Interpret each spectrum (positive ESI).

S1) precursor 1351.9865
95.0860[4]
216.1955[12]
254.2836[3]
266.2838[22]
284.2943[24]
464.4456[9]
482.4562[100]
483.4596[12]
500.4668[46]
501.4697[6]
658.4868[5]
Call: Best ion formula, uncertain: C72H139N2O20+. This ion alone may not settle the call. Retention 11.8 min.

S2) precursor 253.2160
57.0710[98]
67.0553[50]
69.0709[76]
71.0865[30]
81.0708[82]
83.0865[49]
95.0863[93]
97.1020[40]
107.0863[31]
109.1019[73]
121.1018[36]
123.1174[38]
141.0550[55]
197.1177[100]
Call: The ion is C16H29O2+. Likely class: Fatty Acyls. Retention 10.9 min.
Peak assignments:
m/z 109.1019 C8H13+
m/z 107.0863 C8H11+
m/z 97.1020 C7H13+
m/z 95.0863 C7H11+
m/z 83.0865 C6H11+
m/z 81.0708 C6H9+
m/z 71.0865 C5H11+
m/z 69.0709 C5H9+
m/z 67.0553 C5H7+
m/z 57.0710 C4H9+

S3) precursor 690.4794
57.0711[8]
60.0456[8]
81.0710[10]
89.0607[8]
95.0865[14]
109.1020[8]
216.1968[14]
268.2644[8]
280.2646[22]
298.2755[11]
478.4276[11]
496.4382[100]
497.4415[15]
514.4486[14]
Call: Best ion formula, uncertain: C36H68NO11+. Retention 10.3 min.
Peak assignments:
m/z 514.4486 C30H60NO5+
m/z 496.4382 C30H58NO4+
m/z 478.4276 C30H56NO3+
m/z 298.2755 C18H36NO2+
m/z 280.2646 C18H34NO+
m/z 268.2644 C17H34NO+
m/z 216.1968 C12H26NO2+
m/z 109.1020 C8H13+
m/z 95.0865 C7H11+
m/z 89.0607 C4H9O2+
m/z 81.0710 C6H9+
m/z 57.0711 C4H9+

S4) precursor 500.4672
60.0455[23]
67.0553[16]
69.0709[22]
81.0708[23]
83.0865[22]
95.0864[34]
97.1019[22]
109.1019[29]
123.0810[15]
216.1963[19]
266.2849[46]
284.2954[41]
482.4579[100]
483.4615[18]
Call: The ion is C30H62NO4+. Likely class: Sphingolipids. Retention 11.7 min.
Peak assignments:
m/z 216.1963 C12H26NO2+
m/z 109.1019 C8H13+
m/z 97.1019 C7H13+
m/z 95.0864 C7H11+
m/z 83.0865 C6H11+
m/z 81.0708 C6H9+
m/z 69.0709 C5H9+
m/z 67.0553 C5H7+
m/z 60.0455 C2H6NO+

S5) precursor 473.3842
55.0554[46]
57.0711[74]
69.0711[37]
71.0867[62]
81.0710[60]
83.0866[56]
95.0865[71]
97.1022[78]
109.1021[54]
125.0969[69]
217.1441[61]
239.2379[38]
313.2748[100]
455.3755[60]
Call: Best ion formula, uncertain: C27H53O6+. Retention 9.9 min.
Peak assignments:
m/z 455.3755 C27H51O5+ loss of H2O
m/z 313.2748 C19H37O3+
m/z 239.2379 C16H31O+
m/z 217.1441 C11H21O4+
m/z 109.1021 C8H13+
m/z 97.1022 C7H13+
m/z 95.0865 C7H11+
m/z 83.0866 C6H11+
m/z 81.0710 C6H9+
m/z 71.0867 C5H11+
m/z 69.0711 C5H9+
m/z 57.0711 C4H9+
m/z 55.0554 C4H7+

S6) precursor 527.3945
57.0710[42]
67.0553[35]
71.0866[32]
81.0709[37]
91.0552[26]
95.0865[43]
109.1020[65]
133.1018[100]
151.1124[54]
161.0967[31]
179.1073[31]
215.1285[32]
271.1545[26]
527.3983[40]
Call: C30H55O7+; most likely C30H54O7 as [M+H]+. No structure assigned. Retention 10.5 min.
Peak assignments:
m/z 527.3983 C30H55O7+ (precursor)
m/z 215.1285 C11H19O4+
m/z 179.1073 C11H15O2+
m/z 161.0967 C11H13O+
m/z 151.1124 C10H15O+
m/z 109.1020 C8H13+
m/z 95.0865 C7H11+
m/z 91.0552 C7H7+
m/z 81.0709 C6H9+
m/z 71.0866 C5H11+
m/z 67.0553 C5H7+
m/z 57.0710 C4H9+

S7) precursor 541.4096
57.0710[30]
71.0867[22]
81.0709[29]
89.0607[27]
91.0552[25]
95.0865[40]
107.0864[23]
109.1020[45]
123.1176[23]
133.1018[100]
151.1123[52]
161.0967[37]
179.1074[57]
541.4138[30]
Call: Formula candidates: C31H57O7+ 0.78. If right, neutral C31H56O7, [M+H]+. If C31H57O7+: peaks explained: 179.1074 C11H15O2+, 161.0967 C11H13O+, 151.1123 C10H15O+, 109.1020 C8H13+, 107.0864 C8H11+, 95.0865 C7H11+, 91.0552 C7H7+, 81.0709 C6H9+, 71.0867 C5H11+, 57.0710 C4H9+. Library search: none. Retention 11.1 min.

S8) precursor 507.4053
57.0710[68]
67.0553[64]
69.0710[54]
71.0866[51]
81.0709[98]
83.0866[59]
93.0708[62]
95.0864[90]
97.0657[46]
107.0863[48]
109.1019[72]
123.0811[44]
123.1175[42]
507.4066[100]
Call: Best ion formula, uncertain: C31H55O5+. Retention 11.4 min.
Peak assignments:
m/z 507.4066 C31H55O5+ (precursor)
m/z 109.1019 C8H13+
m/z 107.0863 C8H11+
m/z 97.0657 C6H9O+
m/z 95.0864 C7H11+
m/z 93.0708 C7H9+
m/z 83.0866 C6H11+
m/z 81.0709 C6H9+
m/z 71.0866 C5H11+
m/z 69.0710 C5H9+
m/z 67.0553 C5H7+
m/z 57.0710 C4H9+

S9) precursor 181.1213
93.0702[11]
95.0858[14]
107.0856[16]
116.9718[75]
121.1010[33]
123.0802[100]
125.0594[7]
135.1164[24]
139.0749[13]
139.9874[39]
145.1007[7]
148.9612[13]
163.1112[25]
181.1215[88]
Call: Neutral losses: H2O to 163.1112, C3H6 to 139.0749. Fragments with one fitting formula: 107.0856 C8H11+, 95.0858 C7H11+, 93.0702 C7H9+. No formula scored well. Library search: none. Retention 11.8 min.

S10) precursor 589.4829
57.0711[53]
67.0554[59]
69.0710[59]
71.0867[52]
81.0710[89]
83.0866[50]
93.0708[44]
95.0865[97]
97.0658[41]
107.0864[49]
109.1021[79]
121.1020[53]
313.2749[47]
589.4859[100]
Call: Best ion formula, uncertain: C37H65O5+. Retention 11.2 min.
Peak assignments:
m/z 589.4859 C37H65O5+ (precursor)
m/z 313.2749 C19H37O3+
m/z 109.1021 C8H13+
m/z 107.0864 C8H11+
m/z 97.0658 C6H9O+
m/z 95.0865 C7H11+
m/z 93.0708 C7H9+
m/z 83.0866 C6H11+
m/z 81.0710 C6H9+
m/z 71.0867 C5H11+
m/z 69.0710 C5H9+
m/z 67.0554 C5H7+
m/z 57.0711 C4H9+

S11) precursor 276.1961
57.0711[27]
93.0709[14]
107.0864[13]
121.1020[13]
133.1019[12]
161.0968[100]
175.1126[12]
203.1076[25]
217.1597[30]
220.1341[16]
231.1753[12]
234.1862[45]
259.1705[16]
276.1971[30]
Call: Best ion formula, uncertain: C17H26NO2+. Retention 10.1 min.
Peak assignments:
m/z 276.1971 C17H26NO2+ (precursor)
m/z 259.1705 C17H23O2+ loss of NH3
m/z 234.1862 C15H24NO+ loss of C2H2O
m/z 231.1753 C16H23O+ loss of CH3NO
m/z 220.1341 C13H18NO2+ loss of C4H8
m/z 217.1597 C15H21O+ loss of C2H5NO
m/z 203.1076 C13H15O2+ loss of C4H11N
m/z 175.1126 C12H15O+
m/z 161.0968 C11H13O+
m/z 107.0864 C8H11+
m/z 93.0709 C7H9+
m/z 57.0711 C4H9+

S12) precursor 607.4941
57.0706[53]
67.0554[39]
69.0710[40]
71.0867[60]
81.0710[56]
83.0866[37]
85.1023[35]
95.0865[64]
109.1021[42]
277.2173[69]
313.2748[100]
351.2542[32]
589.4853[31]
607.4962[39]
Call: Best ion formula, uncertain: C37H67O6+. Retention 11.0 min.
Peak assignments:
m/z 607.4962 C37H67O6+ (precursor)
m/z 589.4853 C37H65O5+ loss of H2O
m/z 351.2542 C21H35O4+
m/z 313.2748 C19H37O3+
m/z 277.2173 C18H29O2+
m/z 109.1021 C8H13+
m/z 95.0865 C7H11+
m/z 85.1023 C6H13+
m/z 83.0866 C6H11+
m/z 81.0710 C6H9+
m/z 71.0867 C5H11+
m/z 69.0710 C5H9+
m/z 67.0554 C5H7+
m/z 57.0706 C4H9+

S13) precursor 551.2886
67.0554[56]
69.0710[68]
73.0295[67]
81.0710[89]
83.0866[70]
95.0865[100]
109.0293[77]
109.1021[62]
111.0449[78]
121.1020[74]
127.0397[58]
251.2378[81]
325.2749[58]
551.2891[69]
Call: Fragments with one fitting formula: 127.0397 C6H7O3+, 111.0449 C6H7O2+, 109.1021 C8H13+, 109.0293 C6H5O2+, 95.0865 C7H11+, 83.0866 C6H11+, 81.0710 C6H9+, 73.0295 C3H5O2+. Formula candidates: C33H40N2NaO4+ 0.41. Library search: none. Retention 10.1 min.

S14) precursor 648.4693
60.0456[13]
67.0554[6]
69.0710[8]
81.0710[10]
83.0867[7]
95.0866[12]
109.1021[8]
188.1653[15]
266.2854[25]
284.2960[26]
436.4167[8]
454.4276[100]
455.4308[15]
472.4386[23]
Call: Formula candidates: C34H66NO10+ 0.74. If right, neutral C34H65NO10, [M+H]+. If C34H66NO10+: main product ions: 472.4386 C28H58NO4+, 454.4276 C28H56NO3+, 436.4167 C28H54NO2+, 284.2960 C18H38NO+, 266.2854 C18H36N+, 188.1653 C10H22NO2+, 109.1021 C8H13+, 95.0866 C7H11+, 83.0867 C6H11+, 81.0710 C6H9+, 69.0710 C5H9+, 67.0554 C5H7+, 60.0456 C2H6NO+. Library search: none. Retention 11.2 min.

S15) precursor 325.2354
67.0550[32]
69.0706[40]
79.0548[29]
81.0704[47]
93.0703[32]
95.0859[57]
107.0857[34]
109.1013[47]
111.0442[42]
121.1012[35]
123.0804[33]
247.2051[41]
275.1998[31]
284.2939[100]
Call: Best ion formula, uncertain: C19H33O4+. Retention 12.0 min.
Peak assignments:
m/z 111.0442 C6H7O2+
m/z 109.1013 C8H13+
m/z 107.0857 C8H11+
m/z 95.0859 C7H11+
m/z 93.0703 C7H9+
m/z 81.0704 C6H9+
m/z 79.0548 C6H7+
m/z 69.0706 C5H9+
m/z 67.0550 C5H7+

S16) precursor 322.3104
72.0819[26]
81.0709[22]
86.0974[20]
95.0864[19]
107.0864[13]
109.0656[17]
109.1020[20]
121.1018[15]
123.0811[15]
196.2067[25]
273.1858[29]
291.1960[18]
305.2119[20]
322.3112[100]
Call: Best ion formula, uncertain: C21H40NO+. This scan alone may not settle the call. Retention 10.5 min.
Peak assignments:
m/z 322.3112 C21H40NO+ (precursor)
m/z 196.2067 C13H26N+
m/z 109.1020 C8H13+
m/z 109.0656 C7H9O+
m/z 107.0864 C8H11+
m/z 95.0864 C7H11+
m/z 86.0974 C5H12N+
m/z 81.0709 C6H9+
m/z 72.0819 C4H10N+

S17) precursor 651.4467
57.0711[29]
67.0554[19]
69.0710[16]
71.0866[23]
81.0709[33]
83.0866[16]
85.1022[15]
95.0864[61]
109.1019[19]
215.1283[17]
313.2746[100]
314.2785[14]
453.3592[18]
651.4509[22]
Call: Formula candidates: C37H63O9+ 0.69. If right, neutral C37H62O9, [M+H]+. If C37H63O9+: fragments: 453.3592 C27H49O5+, 313.2746 C19H37O3+, 215.1283 C11H19O4+, 109.1019 C8H13+, 95.0864 C7H11+, 85.1022 C6H13+, 83.0866 C6H11+, 81.0709 C6H9+, 71.0866 C5H11+, 69.0710 C5H9+, 67.0554 C5H7+, 57.0711 C4H9+. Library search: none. Retention 11.1 min.

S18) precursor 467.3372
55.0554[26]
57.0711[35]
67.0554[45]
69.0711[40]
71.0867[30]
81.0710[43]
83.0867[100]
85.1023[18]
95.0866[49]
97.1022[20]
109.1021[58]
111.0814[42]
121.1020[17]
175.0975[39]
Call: Formula candidates: C27H47O6+ 0.56. If right, neutral C27H46O6, [M+H]+. If C27H47O6+: main product ions: 175.0975 C8H15O4+, 111.0814 C7H11O+, 109.1021 C8H13+, 97.1022 C7H13+, 95.0866 C7H11+, 85.1023 C6H13+, 83.0867 C6H11+, 81.0710 C6H9+, 71.0867 C5H11+, 69.0711 C5H9+, 67.0554 C5H7+, 57.0711 C4H9+, 55.0554 C4H7+. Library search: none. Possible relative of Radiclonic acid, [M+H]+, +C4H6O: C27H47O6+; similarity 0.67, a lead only. Retention 10.1 min.

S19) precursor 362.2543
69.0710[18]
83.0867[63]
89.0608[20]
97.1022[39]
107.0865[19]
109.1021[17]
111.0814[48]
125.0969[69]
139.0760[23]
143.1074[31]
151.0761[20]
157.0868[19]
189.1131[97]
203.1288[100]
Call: C18H36NO6+; most likely C18H32O6 as [M+NH4]+. No structure assigned. Likely class: Fatty Acyls. Retention 11.6 min.
Peak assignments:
m/z 203.1288 C10H19O4+
m/z 189.1131 C9H17O4+
m/z 157.0868 C8H13O3+
m/z 151.0761 C9H11O2+
m/z 143.1074 C8H15O2+
m/z 139.0760 C8H11O2+
m/z 111.0814 C7H11O+
m/z 109.1021 C8H13+
m/z 107.0865 C8H11+
m/z 97.1022 C7H13+
m/z 89.0608 C4H9O2+
m/z 83.0867 C6H11+
m/z 69.0710 C5H9+

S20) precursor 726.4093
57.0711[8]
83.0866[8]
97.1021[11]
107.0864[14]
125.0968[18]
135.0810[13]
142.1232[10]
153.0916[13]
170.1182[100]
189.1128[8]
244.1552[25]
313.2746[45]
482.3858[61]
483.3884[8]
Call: Best ion formula, uncertain: C34H64NO13S+. This ion alone may not settle the call. Retention 10.5 min.
Peak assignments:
m/z 313.2746 C19H37O3+
m/z 244.1552 C12H22NO4+
m/z 189.1128 C9H17O4+
m/z 170.1182 C9H16NO2+
m/z 153.0916 C9H13O2+
m/z 142.1232 C8H16NO+
m/z 135.0810 C9H11O+
m/z 107.0864 C8H11+
m/z 97.1021 C7H13+
m/z 83.0866 C6H11+
m/z 57.0711 C4H9+

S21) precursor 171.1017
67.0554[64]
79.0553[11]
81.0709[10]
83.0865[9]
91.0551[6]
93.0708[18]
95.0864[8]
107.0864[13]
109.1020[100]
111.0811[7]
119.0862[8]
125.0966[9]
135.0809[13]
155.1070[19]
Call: C9H15O3+; most likely C9H14O3 as [M+H]+. No structure assigned. Retention 11.7 min.
Peak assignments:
m/z 135.0809 C9H11O+ loss of 2 H2O
m/z 111.0811 C7H11O+ loss of C2H4O2
m/z 109.1020 C8H13+ loss of CH2O3
m/z 107.0864 C8H11+ loss of CH2O2 + H2O
m/z 95.0864 C7H11+ loss of C2H4O3
m/z 93.0708 C7H9+ loss of C2H6O3
m/z 91.0551 C7H7+ loss of C2H8O3
m/z 83.0865 C6H11+ loss of C3H4O3
m/z 81.0709 C6H9+ loss of C3H6O3
m/z 79.0553 C6H7+ loss of C3H8O3
m/z 67.0554 C5H7+

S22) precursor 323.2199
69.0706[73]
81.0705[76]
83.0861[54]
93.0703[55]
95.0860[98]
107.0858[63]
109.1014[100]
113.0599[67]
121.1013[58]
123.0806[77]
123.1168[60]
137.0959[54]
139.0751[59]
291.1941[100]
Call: Best ion formula, uncertain: C19H31O4+. Retention 11.8 min.
Peak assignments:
m/z 113.0599 C6H9O2+
m/z 109.1014 C8H13+
m/z 107.0858 C8H11+
m/z 95.0860 C7H11+
m/z 93.0703 C7H9+
m/z 83.0861 C6H11+
m/z 81.0705 C6H9+
m/z 69.0706 C5H9+

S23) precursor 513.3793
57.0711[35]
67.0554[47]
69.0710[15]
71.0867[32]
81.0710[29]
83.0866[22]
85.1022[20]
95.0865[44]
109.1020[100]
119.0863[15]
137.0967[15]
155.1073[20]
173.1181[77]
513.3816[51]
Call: C29H53O7+; most likely C29H52O7 as [M+H]+. No structure assigned. This scan alone may not settle the call. Retention 10.4 min.
Peak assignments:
m/z 513.3816 C29H53O7+ (precursor)
m/z 173.1181 C9H17O3+
m/z 155.1073 C9H15O2+
m/z 119.0863 C9H11+
m/z 109.1020 C8H13+
m/z 95.0865 C7H11+
m/z 85.1022 C6H13+
m/z 83.0866 C6H11+
m/z 81.0710 C6H9+
m/z 71.0867 C5H11+
m/z 69.0710 C5H9+
m/z 67.0554 C5H7+
m/z 57.0711 C4H9+

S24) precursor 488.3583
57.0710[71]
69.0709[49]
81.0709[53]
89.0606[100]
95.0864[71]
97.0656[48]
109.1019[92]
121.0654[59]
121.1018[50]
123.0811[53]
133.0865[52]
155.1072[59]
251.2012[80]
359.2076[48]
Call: Best ion formula, uncertain: C26H50NO7+. Retention 11.3 min.
Peak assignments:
m/z 359.2076 C18H31O7+
m/z 155.1072 C9H15O2+
m/z 121.0654 C8H9O+
m/z 109.1019 C8H13+
m/z 97.0656 C6H9O+
m/z 95.0864 C7H11+
m/z 81.0709 C6H9+
m/z 69.0709 C5H9+
m/z 57.0710 C4H9+

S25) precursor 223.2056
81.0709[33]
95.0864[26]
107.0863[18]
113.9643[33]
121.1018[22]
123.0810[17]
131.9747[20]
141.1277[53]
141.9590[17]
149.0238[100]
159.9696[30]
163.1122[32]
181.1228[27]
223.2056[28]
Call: The ion is C15H27O+. Retention 10.7 min.

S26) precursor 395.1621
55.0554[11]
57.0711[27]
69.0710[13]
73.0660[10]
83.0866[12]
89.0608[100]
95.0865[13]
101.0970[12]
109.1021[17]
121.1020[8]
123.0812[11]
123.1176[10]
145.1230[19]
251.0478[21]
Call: Fragments with one fitting formula: 145.1230 C8H17O2+, 109.1021 C8H13+, 101.0970 C6H13O+, 95.0865 C7H11+, 89.0608 C4H9O2+, 83.0866 C6H11+. Commonly read as 89.0608 (polyethylene glycol unit), though other structures fit. Formula candidates: C20H28O6P+ 0.11. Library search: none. Retention 11.4 min.

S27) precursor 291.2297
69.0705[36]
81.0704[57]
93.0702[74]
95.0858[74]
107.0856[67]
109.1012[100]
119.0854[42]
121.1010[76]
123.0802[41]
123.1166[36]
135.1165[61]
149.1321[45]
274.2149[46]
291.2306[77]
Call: Fragments with one fitting formula: 95.0858 C7H11+, 81.0704 C6H9+, 69.0705 C5H9+. No formula scored well. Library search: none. Retention 12.0 min.

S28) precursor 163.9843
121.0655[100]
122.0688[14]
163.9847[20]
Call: Best ion formula, uncertain: C6H6Cl2N+. What was isolated is the M+2 isotope of that ion. Retention 11.3 min.

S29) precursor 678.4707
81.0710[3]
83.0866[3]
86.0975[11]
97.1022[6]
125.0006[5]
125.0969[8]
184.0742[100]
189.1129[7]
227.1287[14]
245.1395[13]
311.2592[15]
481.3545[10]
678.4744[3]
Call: Probably PC 27:1;O, C35H68NO9P, as [M+H]+. Retention 10.2 min.
Peak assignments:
m/z 678.4744 C35H69NO9P+ (precursor)
m/z 481.3545 C28H49O6+
m/z 311.2592 C19H35O3+
m/z 245.1395 C12H21O5+
m/z 227.1287 C12H19O4+
m/z 189.1129 C9H17O4+
m/z 184.0742 C5H15NO4P+
m/z 125.0006 C2H6O4P+
m/z 97.1022 C7H13+
m/z 86.0975 C5H12N+

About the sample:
Source given for the study: environmental samples
Extract: PPL solid-phase extraction
Material: algae extract
Method: laboratory 12
Study: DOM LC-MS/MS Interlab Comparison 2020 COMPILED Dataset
